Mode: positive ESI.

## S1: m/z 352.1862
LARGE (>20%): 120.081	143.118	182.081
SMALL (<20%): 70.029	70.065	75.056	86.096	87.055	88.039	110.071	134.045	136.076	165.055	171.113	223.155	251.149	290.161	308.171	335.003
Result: Tentatively Gly-Ile-Tyr, CCC(C)C(NC(=O)CN)C(=O)NC(Cc1ccc(O)cc1)C(=O)O or a related isomer (C17H25N3O5, [M+H]+). (p = 0.52). Eluted at 8.7 min.
Possible structures for C17H25N3O5 [M+H]+ (probability): 0.20 Gly-Leu-Tyr, CC(C)CC(NC(=O)CN)C(=O)NC(Cc1ccc(O)cc1)C(=O)O; 0.12 Gly-Ile-Tyr, CCC(C)C(NC(=O)CN)C(=O)NC(Cc1ccc(O)cc1)C(=O)O; 0.68 something else
Annotated peaks: m/z 70.029 C3H4NO+; m/z 70.065 C4H8N+; m/z 75.056 C2H7N2O+; m/z 86.096 C5H12N+; m/z 87.055 C3H7N2O+; m/z 88.039 C3H6NO2+; m/z 110.071 C5H8N3+; m/z 120.081 C8H10N+; m/z 134.045 C4H8NO4+; m/z 136.076 C8H10NO+; m/z 143.118 C7H15N2O+; m/z 165.055 C9H9O3+; m/z 171.113 C8H15N2O2+; m/z 182.081 C9H12NO3+

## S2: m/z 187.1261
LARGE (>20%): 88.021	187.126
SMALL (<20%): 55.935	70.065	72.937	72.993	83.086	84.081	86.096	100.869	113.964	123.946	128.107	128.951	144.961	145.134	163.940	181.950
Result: [M+H]+ of C9H18N2S; best candidate, uncertain: 3-cyclohexyl-1,1-dimethylthiourea, CN(C)C(=S)NC1CCCCC1. (p = 0.55). Eluted at 8.7 min.
Possible structures for C9H18N2S [M+H]+ (probability): 0.55 3-cyclohexyl-1,1-dimethylthiourea, CN(C)C(=S)NC1CCCCC1; 0.45 something else
Annotated peaks: m/z 70.065 C4H8N+; m/z 83.086 C6H11+; m/z 84.081 C5H10N+; m/z 86.096 C5H12N+; m/z 88.021 C3H6NS+; m/z 187.126 precursor

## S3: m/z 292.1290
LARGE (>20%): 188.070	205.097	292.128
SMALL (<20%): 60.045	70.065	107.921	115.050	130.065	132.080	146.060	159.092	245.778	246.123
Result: [M+H]+ of C14H17N3O4; probably NC(CO)C(=O)NC(Cc1c[nH]c2ccccc12)C(=O)O or a near isomer. Class: Carboxylic acids and derivatives. (p = 0.73). Eluted at 8.7 min.
Possible structures for C14H17N3O4 [M+H]+ (probability): 0.73 NC(CO)C(=O)NC(Cc1c[nH]c2ccccc12)C(=O)O; 0.27 something else
Annotated peaks: m/z 60.045 C2H6NO+; m/z 70.065 C4H8N+; m/z 115.050 C4H7N2O2+; m/z 130.065 C9H8N+; m/z 132.080 C9H10N+; m/z 146.060 C9H8NO+; m/z 159.092 C10H11N2+; m/z 188.070 C11H10NO2+; m/z 205.097 C11H13N2O2+; m/z 246.123 C13H16N3O2+; m/z 292.128 precursor

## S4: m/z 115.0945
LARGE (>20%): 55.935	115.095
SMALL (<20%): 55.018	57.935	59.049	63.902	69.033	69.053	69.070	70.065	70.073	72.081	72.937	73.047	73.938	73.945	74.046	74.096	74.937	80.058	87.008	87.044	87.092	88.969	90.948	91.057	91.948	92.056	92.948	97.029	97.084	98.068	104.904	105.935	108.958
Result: Ion formula C6H12NO+; adduct and structure open. What was isolated is the M+1 isotope of that ion. Eluted at 8.7 min.

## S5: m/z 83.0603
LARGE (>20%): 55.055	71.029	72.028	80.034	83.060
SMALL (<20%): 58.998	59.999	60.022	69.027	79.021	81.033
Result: Likely formula C4H6N2 ([M+H]+, ion C4H7N2+). Eluted at 8.8 min.

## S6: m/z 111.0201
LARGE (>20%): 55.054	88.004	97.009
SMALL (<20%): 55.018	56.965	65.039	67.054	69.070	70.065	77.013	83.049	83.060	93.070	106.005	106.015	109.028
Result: Best ion formula, uncertain: C4H8KO+. Another ion of the same compound would help confirm this. Much of the strong signal is not assigned to this ion. Eluted at 8.8 min.

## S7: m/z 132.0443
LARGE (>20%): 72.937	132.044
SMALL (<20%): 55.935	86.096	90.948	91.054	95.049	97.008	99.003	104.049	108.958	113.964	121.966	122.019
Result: Best ion formula, uncertain: C8H6NO+. The call may need more than this one scan. Eluted at 8.8 min.

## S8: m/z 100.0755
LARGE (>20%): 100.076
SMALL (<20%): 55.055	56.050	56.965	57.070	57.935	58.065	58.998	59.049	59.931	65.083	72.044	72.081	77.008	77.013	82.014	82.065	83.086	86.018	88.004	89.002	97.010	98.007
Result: Ion formula C5H10NO+; adduct and structure open. Eluted at 8.8 min.

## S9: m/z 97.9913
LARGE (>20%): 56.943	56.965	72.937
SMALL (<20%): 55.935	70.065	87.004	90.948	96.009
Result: Reads as inorganic or metal-containing ion. (p = 0.80). Eluted at 8.8 min.

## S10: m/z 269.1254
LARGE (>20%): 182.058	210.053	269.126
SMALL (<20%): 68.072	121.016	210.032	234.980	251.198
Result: Tentatively Hypaphorine, C[N+](C)(C)C(Cc1c[nH]c2ccccc12)C(=O)O or a related isomer (C14H18N2O2, [M+Na]+). This scan alone may not settle the call. (p = 0.51). Eluted at 8.8 min.
Possible structures (probability): 0.11 3-(1H-indol-3-yl)-2-(propylamino)propanoic acid, CCCNC(Cc1c[nH]c2ccccc12)C(=O)O as [M+Na]+; 0.10 Hypaphorine, C[N+](C)(C)C(Cc1c[nH]c2ccccc12)C(=O)O as [M+Na]+; 0.79 something else
Annotated peaks: m/z 182.058 C10H9NNaO+; m/z 210.053 C11H9NNaO2+; m/z 269.126 precursor

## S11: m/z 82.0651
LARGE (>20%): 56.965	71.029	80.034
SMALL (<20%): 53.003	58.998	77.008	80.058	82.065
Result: Ion formula C5H8N+; adduct and structure open. Another ion of the same compound would help confirm this. Much of the strong signal is not assigned to this ion. Eluted at 8.8 min.

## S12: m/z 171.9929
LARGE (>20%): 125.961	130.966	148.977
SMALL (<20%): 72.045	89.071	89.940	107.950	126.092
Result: Reads as inorganic or metal-containing ion. (p = 0.80). Eluted at 8.8 min.

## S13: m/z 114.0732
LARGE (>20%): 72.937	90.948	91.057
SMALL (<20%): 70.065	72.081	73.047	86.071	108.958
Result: No confident formula. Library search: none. Eluted at 8.8 min.

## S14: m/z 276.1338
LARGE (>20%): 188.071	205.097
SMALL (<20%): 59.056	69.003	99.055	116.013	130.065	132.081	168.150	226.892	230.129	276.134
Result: [M+H]+ of C14H17N3O3; probably Alanyl-tryptophan, CC(N)C(=O)NC(Cc1c[nH]c2ccccc12)C(=O)O or a near isomer. Class: Carboxylic acids and derivatives. (p = 0.72). Eluted at 8.8 min.
Possible structures for C14H17N3O3 [M+H]+ (probability): 0.72 Alanyl-tryptophan, CC(N)C(=O)NC(Cc1c[nH]c2ccccc12)C(=O)O; 0.28 something else
Annotated peaks: m/z 99.055 C4H7N2O+; m/z 130.065 C9H8N+; m/z 132.081 C9H10N+; m/z 188.071 C11H10NO2+; m/z 205.097 C11H13N2O2+; m/z 230.129 C13H16N3O+; m/z 276.134 precursor

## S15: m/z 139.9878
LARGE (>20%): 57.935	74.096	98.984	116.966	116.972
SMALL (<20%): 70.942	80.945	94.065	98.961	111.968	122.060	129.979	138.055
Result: Reads as inorganic or metal-containing ion. (p = 0.80). Eluted at 8.9 min.

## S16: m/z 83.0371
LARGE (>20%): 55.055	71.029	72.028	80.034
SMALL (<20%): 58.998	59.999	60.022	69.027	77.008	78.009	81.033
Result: No confident formula. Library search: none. Eluted at 8.9 min.

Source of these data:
Organism or sample type: Homo sapiens
Preparation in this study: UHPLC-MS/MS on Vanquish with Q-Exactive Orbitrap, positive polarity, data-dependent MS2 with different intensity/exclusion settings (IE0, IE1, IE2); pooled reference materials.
Sample: material: saliva; method: LC-MS/MS positive, data-dependent MS2 setting IE1
Dataset: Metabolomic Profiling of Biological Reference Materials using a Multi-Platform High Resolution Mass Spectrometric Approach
